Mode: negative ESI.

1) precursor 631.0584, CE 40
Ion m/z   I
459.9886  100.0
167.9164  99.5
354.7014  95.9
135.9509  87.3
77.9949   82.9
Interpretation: Reads as inorganic or metal-containing ion. (p = 0.65). RT 1.1 min.

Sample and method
Source: Mus musculus
Instrument: Thermo Q Exactive HF hybrid Orbitrap
Material: anterior cingulate cortex
Strain: C57 (wild-type control for Shank3b)
Genotype: wild type
This injection: chromatography: Reversed phase; Thermo Hypersil GOLD aQ (100 x 2.1mm,1.9um); treatment: WT; sample source: Anterior Cingulate Cortex
Project: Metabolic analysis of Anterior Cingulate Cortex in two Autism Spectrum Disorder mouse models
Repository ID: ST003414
